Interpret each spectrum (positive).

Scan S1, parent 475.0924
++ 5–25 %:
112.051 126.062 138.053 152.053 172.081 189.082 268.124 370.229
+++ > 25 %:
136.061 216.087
No annotation. Elutes at 176 s.

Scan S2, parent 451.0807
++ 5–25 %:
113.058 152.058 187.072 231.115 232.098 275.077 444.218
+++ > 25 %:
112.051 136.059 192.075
No annotation. Elutes at 176 s.

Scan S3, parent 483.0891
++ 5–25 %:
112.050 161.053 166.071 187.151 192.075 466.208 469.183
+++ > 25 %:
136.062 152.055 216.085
No annotation. Elutes at 178 s.

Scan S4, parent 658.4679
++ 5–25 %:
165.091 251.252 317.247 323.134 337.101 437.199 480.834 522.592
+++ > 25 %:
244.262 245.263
Small ions: 165.091 C10H13O2+. Elutes at 358 s.

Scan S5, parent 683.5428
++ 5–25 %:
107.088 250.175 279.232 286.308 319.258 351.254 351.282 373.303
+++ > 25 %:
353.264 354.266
Not annotated. Elutes at 483 s.

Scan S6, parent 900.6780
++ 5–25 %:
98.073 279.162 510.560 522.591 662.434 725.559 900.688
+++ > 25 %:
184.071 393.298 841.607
Neutral losses: C3H9N to 841.607. Elutes at 559 s.

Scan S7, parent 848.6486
++ 5–25 %:
185.075 186.071 508.541 [C34H70NO+] 509.548 522.596 [C36H76N+] 523.599 782.555 846.638 848.656 [C50H91NO7P+ (precursor)]
+++ > 25 %:
184.072
Likely the lipid PC O-42:6 (C50H90NO7P, [M+H]+). Estimated probability 0.75. Elutes at 578 s.

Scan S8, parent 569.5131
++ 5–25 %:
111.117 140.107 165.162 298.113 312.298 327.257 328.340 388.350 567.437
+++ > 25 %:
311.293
Small ions: 111.117 C8H15+. Elutes at 657 s.

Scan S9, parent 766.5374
++ 5–25 %:
132.106 629.561 709.499 [C40H72NO7P+•] 723.487 763.600
+++ > 25 %:
164.007 184.072 185.071 625.517 [C41H69O4+] 627.534 [C41H71O4+]
Ion formula probably C43H77NO8P+. Estimated probability 0.58. Elutes at 659 s.

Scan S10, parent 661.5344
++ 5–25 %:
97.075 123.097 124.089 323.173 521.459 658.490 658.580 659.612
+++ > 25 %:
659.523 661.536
Small ions: 97.075 C5H9N2+. Elutes at 677 s.

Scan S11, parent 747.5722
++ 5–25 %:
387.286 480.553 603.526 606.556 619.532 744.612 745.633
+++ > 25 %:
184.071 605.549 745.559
Neutral losses: C2H8NO4P to 606.556. Elutes at 699 s.

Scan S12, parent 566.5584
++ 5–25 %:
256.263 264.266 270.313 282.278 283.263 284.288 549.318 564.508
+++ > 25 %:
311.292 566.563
Candidate ion formulas, none certain: C35H72N3O2+ (score 0.11, explains 59%). Elutes at 708 s.

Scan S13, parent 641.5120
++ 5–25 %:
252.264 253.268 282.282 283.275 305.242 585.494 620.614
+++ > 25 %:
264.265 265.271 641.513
No annotation. Elutes at 733 s.

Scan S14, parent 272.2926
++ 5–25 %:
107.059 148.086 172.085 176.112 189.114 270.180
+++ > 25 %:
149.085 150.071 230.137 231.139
Unknown. Elutes at 771 s.

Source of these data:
Organism: Homo sapiens
Mass spectrometer: maXis
Sample: material: cystic fibrosis sputum; clinical group: cystic fibrosis; dose: pH 6; treatment: culture in medium at set pH
Dataset: WinCF pH Experiment Dec 2015
Tags: Cystic Fibrosis
